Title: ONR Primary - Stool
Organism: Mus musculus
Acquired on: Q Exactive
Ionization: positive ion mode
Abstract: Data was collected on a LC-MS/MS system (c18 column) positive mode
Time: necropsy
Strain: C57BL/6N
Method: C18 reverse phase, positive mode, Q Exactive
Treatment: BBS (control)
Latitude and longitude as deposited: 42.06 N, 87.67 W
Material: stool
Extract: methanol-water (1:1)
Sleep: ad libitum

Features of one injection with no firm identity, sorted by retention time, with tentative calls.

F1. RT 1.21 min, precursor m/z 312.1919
52.9635 4
70.0655 9 C4H8N+
78.9521 5
84.0808 7 C5H10N+
86.0965 5 C5H12N+
91.9596 5
95.0605 6 C5H7N2+
110.0715 26 C5H8N3+
116.9305 5
140.0705 5 C7H10NO2+ (loss of C8H16N2O2)
156.0772 8 C6H10N3O2+ (loss of C9H16O2)
161.0586 5
221.1642 8 C13H21N2O+ (loss of C2H5NO3)
246.2822 6
266.1148 10
266.1858 61 C14H24N3O2+ (loss of CH2O2)
312.1910 100 C15H26N3O4+ (precursor)
-> Best ion formula, uncertain: C15H26N3O4+. A better scan would help confirm this. Estimated probability 0.85.

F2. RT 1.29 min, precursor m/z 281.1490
72.0812 5 C4H10N+
84.0810 5 C5H10N+ (loss of C9H11NO4)
86.0966 42 C5H12N+ (loss of C9H9NO4)
103.1230 4 C5H15N2+ (loss of C9H6O4)
107.0152 4
137.0601 6 C8H9O2+ (loss of C6H12N2O2)
147.0916 42 C9H11N2+ (loss of C5H10O4)
264.1591 5
281.1495 100 C14H21N2O4+ (precursor)
-> The ion is C14H21N2O4+. A better scan would help confirm this. Estimated probability 0.93.

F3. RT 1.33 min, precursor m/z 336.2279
56.0498 5 C3H6N+
102.0551 57 C4H8NO2+
107.0490 15 C7H7O+
123.0794 19
178.0846 4
206.1176 100 C12H16NO2+ (loss of C6H14N2O)
336.2272 56 C18H30N3O3+ (precursor)
-> C18H30N3O3+; most likely C18H29N3O3 as [M+H]+. No structure assigned. Estimated probability 0.86.
Ranked candidates for C18H29N3O3 [M+H]+: 17% CC(=O)NCCCCNCCCNC(=O)CCc1ccc(O)cc1 (in silico) | 4% CC(=O)NCCCNCCCCNC(=O)CCc1ccc(O)cc1 (in silico) | 79% something else

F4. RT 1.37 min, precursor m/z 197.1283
68.0499 3
70.0653 3
84.0808 36 C5H10N+ (loss of C5H7NO2)
86.9067 3
88.9309 2
98.0600 11 C5H8NO+ (loss of C5H9NO)
130.0861 16 C6H12NO2+ from *CCCCC(N)C(=O)O
134.0962 100 C9H12N+ (loss of CH5NO2)
174.9849 5
197.1285 22 C10H17N2O2+ (precursor)
-> [M+H]+ of C10H16N2O2, probably alpha-Amino-1H-pyrrole-1-hexanoic acid, NC(CCCCn1cccc1)C(=O)O. Class: Carboxylic acids and derivatives. Estimated probability 0.71.
Ranked candidates for C10H16N2O2 [M+H]+: 71% alpha-Amino-1H-pyrrole-1-hexanoic acid, NC(CCCCn1cccc1)C(=O)O | 29% something else

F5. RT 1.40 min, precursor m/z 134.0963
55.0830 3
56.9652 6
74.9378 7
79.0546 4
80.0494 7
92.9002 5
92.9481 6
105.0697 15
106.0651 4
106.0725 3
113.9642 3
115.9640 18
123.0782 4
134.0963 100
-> The ion is C9H12N+. May be an in-source fragment.

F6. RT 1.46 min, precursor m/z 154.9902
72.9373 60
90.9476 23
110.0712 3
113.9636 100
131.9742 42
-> Likely inorganic or metal-containing ion. Estimated probability 0.80.

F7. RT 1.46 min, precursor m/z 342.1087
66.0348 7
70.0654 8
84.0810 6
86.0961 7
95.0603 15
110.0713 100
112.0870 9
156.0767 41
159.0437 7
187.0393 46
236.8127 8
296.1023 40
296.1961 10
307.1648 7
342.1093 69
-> Precursor loses CH2O2 to 296.1023. Ranked ion formulas (unconfirmed): C17H16N3O5+ (score 0.84, explains 81%). Top candidate: [M+H]+ of C17H15N3O5. Assuming C17H16N3O5+: fragment formulas: 296.1023 C16H14N3O3+, 187.0393 C11H7O3+, 159.0437 C10H7O2+, 156.0767 C6H10N3O2+, 112.0870 C5H10N3+, 110.0713 C5H8N3+, 95.0603 C5H7N2+, 84.0810 C5H10N+, 70.0654 C4H8N+. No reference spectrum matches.

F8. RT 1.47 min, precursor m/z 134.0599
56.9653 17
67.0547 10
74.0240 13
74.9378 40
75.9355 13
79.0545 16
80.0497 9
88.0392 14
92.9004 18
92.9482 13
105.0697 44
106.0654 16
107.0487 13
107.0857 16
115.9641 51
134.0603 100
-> Best ion formula, uncertain: C8H8NO+.

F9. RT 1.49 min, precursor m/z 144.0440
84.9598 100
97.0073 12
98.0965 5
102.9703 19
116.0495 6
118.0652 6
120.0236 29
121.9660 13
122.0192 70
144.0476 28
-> Best ion formula, uncertain: C9H6NO+. A better scan would help confirm this. Much of the strong signal is not assigned to this ion.

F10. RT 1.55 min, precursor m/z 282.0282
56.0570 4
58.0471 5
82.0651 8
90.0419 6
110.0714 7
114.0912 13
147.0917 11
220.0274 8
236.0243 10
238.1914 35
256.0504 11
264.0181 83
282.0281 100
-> Precursor loses H2O to 264.0181. Small ions: 114.0912 C6H12NO+, 82.0651 C5H8N+. No formula scored well. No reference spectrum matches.

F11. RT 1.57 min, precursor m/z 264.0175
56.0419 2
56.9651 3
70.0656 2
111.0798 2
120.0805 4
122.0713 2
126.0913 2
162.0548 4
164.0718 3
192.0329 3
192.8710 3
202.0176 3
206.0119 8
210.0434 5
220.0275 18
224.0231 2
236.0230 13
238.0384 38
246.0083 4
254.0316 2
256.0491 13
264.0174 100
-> Likely metal adduct ion. Estimated probability 0.68.

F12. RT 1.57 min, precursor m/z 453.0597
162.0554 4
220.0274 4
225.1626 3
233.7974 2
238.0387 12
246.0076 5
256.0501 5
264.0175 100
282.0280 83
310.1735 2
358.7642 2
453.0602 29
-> Ranked ion formulas (unconfirmed): C18H17N2O10S+ (score 0.87, explains 83%). Top candidate: [M+H]+ of C18H16N2O10S. Assuming C18H17N2O10S+: peaks explained: 282.0280 C8H12NO8S+, 264.0175 C8H10NO7S+, 246.0076 C8H8NO6S+. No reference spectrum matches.

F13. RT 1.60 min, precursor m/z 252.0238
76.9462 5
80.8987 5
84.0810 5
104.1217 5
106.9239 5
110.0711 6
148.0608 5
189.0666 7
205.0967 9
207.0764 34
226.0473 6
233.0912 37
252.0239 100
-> No formula scored well. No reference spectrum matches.

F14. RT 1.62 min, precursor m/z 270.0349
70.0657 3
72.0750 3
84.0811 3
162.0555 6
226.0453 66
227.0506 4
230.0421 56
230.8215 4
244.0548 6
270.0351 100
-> Precursor loses CO2 to 226.0453. Ranked ion formulas (unconfirmed): C5H14NNaO8P+ (score 0.55, explains 64%). Top candidate: [M+Na]+ of C5H14NO8P. Assuming C5H14NNaO8P+: fragment formulas: 230.0421 C5H13NO7P+, 226.0453 C4H14NNaO6P+, 84.0811 C5H10N+, 70.0657 C4H8N+. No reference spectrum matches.

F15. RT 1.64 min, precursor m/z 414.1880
56.0232 3
93.9393 4
110.0713 91 C5H8N3+
128.9692 4
156.0769 100 C6H10N3O2+
299.2989 5
322.0920 5 C15H16NO7+ (loss of C3H12N2O)
368.2197 7
-> Best ion formula, uncertain: C18H28N3O8+. A better scan would help confirm this. Estimated probability 0.73.
